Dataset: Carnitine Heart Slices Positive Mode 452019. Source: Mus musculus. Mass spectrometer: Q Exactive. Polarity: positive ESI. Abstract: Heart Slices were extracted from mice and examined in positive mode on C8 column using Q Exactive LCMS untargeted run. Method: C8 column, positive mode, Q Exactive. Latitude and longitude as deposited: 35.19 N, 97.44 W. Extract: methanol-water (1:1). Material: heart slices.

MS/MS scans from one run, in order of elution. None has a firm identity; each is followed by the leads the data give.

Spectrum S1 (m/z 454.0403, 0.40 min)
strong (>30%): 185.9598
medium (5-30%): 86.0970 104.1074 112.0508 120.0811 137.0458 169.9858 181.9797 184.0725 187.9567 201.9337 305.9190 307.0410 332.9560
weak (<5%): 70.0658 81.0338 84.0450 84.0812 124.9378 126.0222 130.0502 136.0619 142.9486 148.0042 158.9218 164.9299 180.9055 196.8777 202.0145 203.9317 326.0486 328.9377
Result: Reads as inorganic or metal-containing ion. A better scan would help confirm this. (p = 0.78)

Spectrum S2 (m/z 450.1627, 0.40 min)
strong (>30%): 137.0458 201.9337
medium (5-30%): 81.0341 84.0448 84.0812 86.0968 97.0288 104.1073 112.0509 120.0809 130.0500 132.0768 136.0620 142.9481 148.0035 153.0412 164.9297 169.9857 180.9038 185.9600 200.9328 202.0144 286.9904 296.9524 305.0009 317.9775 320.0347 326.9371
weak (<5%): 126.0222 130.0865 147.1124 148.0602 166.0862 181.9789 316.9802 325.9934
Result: Small ions: 130.0500 C5H8NO3+, 120.0809 C8H10N+, 112.0509 C4H6N3O+, 104.1073 C5H14NO+, 97.0288 C5H5O2+, 86.0968 C5H12N+, 84.0812 C5H10N+, 84.0448 C4H6NO+, 81.0341 C5H5O+. Commonly read as 104.1073 (choline), though other structures fit.

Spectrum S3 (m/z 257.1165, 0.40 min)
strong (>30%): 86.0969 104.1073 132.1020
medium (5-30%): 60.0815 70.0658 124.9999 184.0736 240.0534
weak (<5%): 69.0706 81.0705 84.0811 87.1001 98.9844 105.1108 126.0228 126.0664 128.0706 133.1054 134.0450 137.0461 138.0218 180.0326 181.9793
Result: Candidate ion formulas, none certain: C8H21N2O5S+ (69% of fragment height). Small ions: 104.1073 C5H14NO+, 86.0969 C5H12N+, 70.0658 C4H8N+, 60.0815 C3H10N+. Commonly read as 104.1073 (choline), though other structures fit.

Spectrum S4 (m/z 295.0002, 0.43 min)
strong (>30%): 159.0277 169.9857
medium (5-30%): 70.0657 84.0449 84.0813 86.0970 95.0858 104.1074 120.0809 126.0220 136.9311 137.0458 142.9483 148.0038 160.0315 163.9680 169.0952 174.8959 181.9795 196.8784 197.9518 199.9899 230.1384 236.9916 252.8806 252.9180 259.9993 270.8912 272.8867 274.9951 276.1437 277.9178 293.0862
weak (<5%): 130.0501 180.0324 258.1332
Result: Small ions: 86.0970 C5H12N+, 84.0813 C5H10N+, 84.0449 C4H6NO+, 70.0657 C4H8N+.

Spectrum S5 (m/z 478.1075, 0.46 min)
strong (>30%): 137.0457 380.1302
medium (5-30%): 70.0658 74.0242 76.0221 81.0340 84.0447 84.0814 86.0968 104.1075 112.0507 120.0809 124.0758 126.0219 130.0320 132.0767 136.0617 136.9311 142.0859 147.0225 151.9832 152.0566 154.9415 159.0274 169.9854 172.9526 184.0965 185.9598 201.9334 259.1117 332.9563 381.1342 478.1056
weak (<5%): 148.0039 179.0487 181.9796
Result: Small ions: 120.0809 C8H10N+, 112.0507 C4H6N3O+, 104.1075 C5H14NO+, 86.0968 C5H12N+, 84.0814 C5H10N+, 84.0447 C4H6NO+, 81.0340 C5H5O+, 74.0242 C2H4NO2+, 70.0658 C4H8N+.

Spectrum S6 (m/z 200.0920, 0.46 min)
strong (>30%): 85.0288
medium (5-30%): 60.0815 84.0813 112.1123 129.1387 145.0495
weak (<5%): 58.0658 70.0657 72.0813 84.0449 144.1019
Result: Ion formula probably C9H14NO4+. (p = 0.89).
Peak formulas, by exact mass: 60.0815 C3H10N+; 84.0813 C5H10N+; 85.0288 C4H5O2+; 112.1123 C7H14N+ loss of C2O4; 145.0495 C6H9O4+ loss of C3H5N

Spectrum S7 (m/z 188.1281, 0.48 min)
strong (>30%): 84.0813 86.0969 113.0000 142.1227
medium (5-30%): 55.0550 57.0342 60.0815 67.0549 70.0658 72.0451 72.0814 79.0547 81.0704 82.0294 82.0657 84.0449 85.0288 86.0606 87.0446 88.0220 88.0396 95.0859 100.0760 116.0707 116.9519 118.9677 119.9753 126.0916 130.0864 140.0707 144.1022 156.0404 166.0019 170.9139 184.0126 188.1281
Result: Ion formula probably C9H18NO3+. (p = 0.69).
Peak formulas, by exact mass: 55.0550 C4H7+; 57.0342 C3H5O+; 60.0815 C3H10N+; 67.0549 C5H7+; 70.0658 C4H8N+; 72.0451 C3H6NO+; 72.0814 C4H10N+; 79.0547 C6H7+; 81.0704 C6H9+; 82.0294 C4H4NO+; 82.0657 C5H8N+; 84.0449 C4H6NO+; 84.0813 C5H10N+; 85.0288 C4H5O2+; 86.0606 C4H8NO+; 86.0969 C5H12N+; 87.0446 C4H7O2+; 88.0396 C3H6NO2+; 95.0859 C7H11+ loss of C2H7NO3; 100.0760 C5H10NO+ loss of C4H8O2; 116.0707 C5H10NO2+ loss of C4H8O; 126.0916 C7H12NO+ loss of C2H6O2; 130.0864 C6H12NO2+ loss of C3H6O; 140.0707 C7H10NO2+ loss of C2H8O; 142.1227 C8H16NO+ loss of CH2O2; 144.1022 C7H14NO2+ loss of C2H4O; 188.1281 precursor

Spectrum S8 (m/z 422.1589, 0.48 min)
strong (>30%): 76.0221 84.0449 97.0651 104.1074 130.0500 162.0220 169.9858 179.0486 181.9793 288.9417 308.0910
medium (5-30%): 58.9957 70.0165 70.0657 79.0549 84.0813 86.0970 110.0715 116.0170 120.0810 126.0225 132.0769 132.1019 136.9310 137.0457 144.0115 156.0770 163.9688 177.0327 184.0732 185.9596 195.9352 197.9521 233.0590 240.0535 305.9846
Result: Likely formula C16H27N3O8S ([M+H]+, ion C16H28N3O8S+). Likely class: Carboxylic acids and derivatives. (p = 0.82).
Possible structures for C16H27N3O8S [M+H]+ (probability): CCC(O)C(CC=O)SCC(NC(=O)CCC(N)C(=O)O)C(=O)NCC(=O)O (in silico) (13%); something else (87%)
Peak formulas, by exact mass: 58.9957 C2H3S+; 70.0657 C4H8N+; 76.0221 C2H6NS+; 79.0549 C6H7+; 84.0449 C4H6NO+; 84.0813 C5H10N+; 86.0970 C5H12N+; 97.0651 C6H9O+; 104.1074 C5H14NO+; 110.0715 C5H8N3+; 116.0170 C4H6NOS+; 120.0810 C8H10N+; 126.0225 C2H8NO3S+; 130.0500 C5H8NO3+; 132.0769 C4H10N3O2+; 132.1019 C6H14NO2+; 137.0457 C4H9O5+; 144.0115 C5H6NO2S+; 156.0770 C6H10N3O2+; 162.0220 C5H8NO3S+; 179.0486 C5H11N2O3S+; 233.0590 C8H13N2O4S+; 240.0535 C7H14NO6S+; 308.0910 C10H18N3O6S+

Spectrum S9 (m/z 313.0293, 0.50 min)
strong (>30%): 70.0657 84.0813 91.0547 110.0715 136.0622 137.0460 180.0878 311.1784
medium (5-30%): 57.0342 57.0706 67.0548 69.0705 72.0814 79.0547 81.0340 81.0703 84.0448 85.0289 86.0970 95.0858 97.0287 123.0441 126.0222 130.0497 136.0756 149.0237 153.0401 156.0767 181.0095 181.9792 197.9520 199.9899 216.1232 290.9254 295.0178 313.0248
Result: Small ions: 130.0497 C5H8NO3+, 110.0715 C5H8N3+, 97.0287 C5H5O2+, 95.0858 C7H11+, 91.0547 C7H7+, 86.0970 C5H12N+, 85.0289 C4H5O2+, 84.0813 C5H10N+, 84.0448 C4H6NO+, 81.0703 C6H9+, 81.0340 C5H5O+, 79.0547 C6H7+, 72.0814 C4H10N+, 70.0657 C4H8N+, 69.0705 C5H9+, 67.0548 C5H7+, 57.0706 C4H9+, 57.0342 C3H5O+. Commonly read as 110.0715 (histidine immonium), 91.0547 (benzyl or tropylium), 86.0970 (leucine or isoleucine immonium), though other structures fit.

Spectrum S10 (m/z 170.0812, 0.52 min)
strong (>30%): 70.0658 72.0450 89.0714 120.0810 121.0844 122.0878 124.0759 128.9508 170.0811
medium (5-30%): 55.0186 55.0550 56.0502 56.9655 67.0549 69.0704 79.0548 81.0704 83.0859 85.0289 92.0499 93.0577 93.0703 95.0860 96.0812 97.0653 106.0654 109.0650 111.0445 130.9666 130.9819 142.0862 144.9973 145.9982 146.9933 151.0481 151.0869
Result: Ion formula probably C8H12NO3+. (p = 0.89).
Peak formulas, by exact mass: 55.0186 C3H3O+; 55.0550 C4H7+; 56.0502 C3H6N+; 67.0549 C5H7+; 69.0704 C5H9+; 70.0658 C4H8N+; 72.0450 C3H6NO+ loss of C5H6O2; 79.0548 C6H7+ loss of C2H5NO3; 81.0704 C6H9+ loss of C2H3NO3; 83.0859 C6H11+ loss of C2HNO3; 85.0289 C4H5O2+ loss of C4H7NO; 92.0499 C6H6N+ loss of C2H6O3; 93.0577 C6H7N+•; 93.0703 C7H9+ loss of CH3NO3; 95.0860 C7H11+ loss of CHNO3; 96.0812 C6H10N+ loss of C2H2O3; 97.0653 C6H9O+ loss of C2H3NO2; 106.0654 C7H8N+ loss of CH2O2 + H2O; 109.0650 C7H9O+ loss of CH3NO2; 111.0445 C6H7O2+ loss of C2H5NO; 124.0759 C7H10NO+ loss of CH2O2; 142.0862 C7H12NO2+ loss of CO; 170.0811 precursor

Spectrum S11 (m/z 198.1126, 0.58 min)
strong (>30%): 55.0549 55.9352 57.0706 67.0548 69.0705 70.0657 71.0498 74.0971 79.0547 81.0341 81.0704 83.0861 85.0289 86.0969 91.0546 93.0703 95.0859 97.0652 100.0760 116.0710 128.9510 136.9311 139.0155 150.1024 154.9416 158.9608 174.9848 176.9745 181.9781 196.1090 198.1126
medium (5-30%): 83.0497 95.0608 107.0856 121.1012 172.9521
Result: Ion formula probably C10H16NO3+. (p = 0.71).
Peak formulas, by exact mass: 55.0549 C4H7+; 57.0706 C4H9+; 67.0548 C5H7+; 69.0705 C5H9+; 70.0657 C4H8N+; 71.0498 C4H7O+; 74.0971 C4H12N+; 79.0547 C6H7+; 81.0341 C5H5O+; 81.0704 C6H9+; 83.0497 C5H7O+; 83.0861 C6H11+; 85.0289 C4H5O2+; 86.0969 C5H12N+; 91.0546 C7H7+; 93.0703 C7H9+; 95.0859 C7H11+; 97.0652 C6H9O+; 100.0760 C5H10NO+ loss of C5H6O2; 107.0856 C8H11+ loss of C2H5NO3; 116.0710 C5H10NO2+ loss of C5H6O; 121.1012 C9H13+ loss of CH3NO3; 198.1126 precursor

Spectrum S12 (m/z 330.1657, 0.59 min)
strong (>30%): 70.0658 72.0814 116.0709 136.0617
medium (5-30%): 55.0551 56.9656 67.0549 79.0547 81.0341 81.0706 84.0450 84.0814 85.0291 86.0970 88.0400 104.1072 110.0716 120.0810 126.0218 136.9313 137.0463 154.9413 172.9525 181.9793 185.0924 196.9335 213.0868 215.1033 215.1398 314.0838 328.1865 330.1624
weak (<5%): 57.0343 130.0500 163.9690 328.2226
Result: Tentatively Val-Asp-Pro, CC(C)C(N)C(=O)NC(CC(=O)O)C(=O)N1CCCC1C(=O)O or a related isomer (C14H23N3O6, [M+H]+). Likely class: Carboxylic acids and derivatives. (p = 0.68).
Possible structures for C14H23N3O6 [M+H]+ (probability): Val-Asp-Pro, CC(C)C(N)C(=O)NC(CC(=O)O)C(=O)N1CCCC1C(=O)O (68%); Asp-Val-Pro, CC(C)C(NC(=O)C(N)CC(=O)O)C(=O)N1CCCC1C(=O)O (4%); something else (28%)
Peak formulas, by exact mass: 55.0551 C4H7+; 57.0343 C3H5O+; 67.0549 C5H7+; 70.0658 C4H8N+; 72.0814 C4H10N+; 79.0547 C6H7+; 81.0341 C5H5O+; 81.0706 C6H9+; 84.0450 C4H6NO+; 84.0814 C5H10N+; 85.0291 C4H5O2+; 86.0970 C5H12N+; 88.0400 C3H6NO2+; 104.1072 C5H14NO+; 110.0716 C5H8N3+; 116.0709 C5H10NO2+; 120.0810 C8H10N+; 130.0500 C5H8NO3+; 136.0617 C4H10NO4+; 185.0924 C8H13N2O3+; 213.0868 C9H13N2O4+; 215.1033 C9H15N2O4+; 215.1398 C10H19N2O3+

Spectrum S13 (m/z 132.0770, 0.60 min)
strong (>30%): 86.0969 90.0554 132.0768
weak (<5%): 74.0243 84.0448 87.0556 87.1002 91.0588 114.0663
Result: Likely Creatine, CN(CC(=O)O)C(=N)N (C4H9N3O2, [M+H]+). Likely class: Carboxylic acids and derivatives. (p = 0.89).
Possible structures for C4H9N3O2 [M+H]+ (probability): Creatine, CN(CC(=O)O)C(=N)N (89%); something else (11%)
Peak formulas, by exact mass: 87.0556 C3H7N2O+ loss of CH3NO; 90.0554 C3H8NO2+ loss of CH2N2; 132.0768 precursor

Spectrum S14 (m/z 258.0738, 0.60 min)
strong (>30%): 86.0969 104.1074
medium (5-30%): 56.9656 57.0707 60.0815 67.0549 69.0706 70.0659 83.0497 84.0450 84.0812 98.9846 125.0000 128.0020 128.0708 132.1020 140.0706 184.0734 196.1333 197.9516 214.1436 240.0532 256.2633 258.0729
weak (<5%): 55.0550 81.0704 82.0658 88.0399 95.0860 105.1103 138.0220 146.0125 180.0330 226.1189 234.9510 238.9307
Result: Tentatively pantothenic acid, CC(C)(CO)C(O)C(=O)NCCC(=O)O (C9H17NO5, [M+K]+). Another ion of the same compound would help confirm this. (p = 0.54).
Peak formulas, by exact mass: 55.0550 C4H7+; 57.0707 C4H9+; 60.0815 C3H10N+; 67.0549 C5H7+; 69.0706 C5H9+; 70.0659 C4H8N+; 81.0704 C6H9+; 82.0658 C5H8N+; 83.0497 C5H7O+; 84.0450 C4H6NO+; 84.0812 C5H10N+; 86.0969 C5H12N+; 98.9846 C2H4KO2+; 104.1074 C5H14NO+; 125.0000 C4H6KO2+; 128.0708 C6H10NO2+; 132.1020 C6H14NO2+; 140.0706 C7H10NO2+; 184.0734 C7H15KNO2+ loss of C2H2O3; 258.0729 precursor

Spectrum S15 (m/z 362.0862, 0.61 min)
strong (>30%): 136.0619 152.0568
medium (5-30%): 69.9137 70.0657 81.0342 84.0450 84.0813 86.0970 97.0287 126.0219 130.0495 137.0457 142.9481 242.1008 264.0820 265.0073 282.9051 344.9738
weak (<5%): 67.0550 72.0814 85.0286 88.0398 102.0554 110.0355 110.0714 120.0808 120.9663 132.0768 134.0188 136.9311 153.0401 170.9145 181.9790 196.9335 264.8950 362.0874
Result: Likely formula C11H16N5O7P ([M+H]+, ion C11H17N5O7P+). (p = 0.92).
Possible structures for C11H16N5O7P [M+H]+ (probability): COP(=O)(O)OCC1OC(n2cnc3c(N)ncnc32)C(O)C1O (30%); COP(=O)(O)OC1C(CO)OC(n2cnc3c(N)ncnc32)C1O (4%); something else (66%)
Peak formulas, by exact mass: 70.0657 C4H8N+; 81.0342 C5H5O+; 84.0450 C4H6NO+; 84.0813 C5H10N+; 86.0970 C5H12N+; 97.0287 C5H5O2+; 130.0495 C5H8NO3+; 136.0619 C5H6N5+; 362.0874 precursor
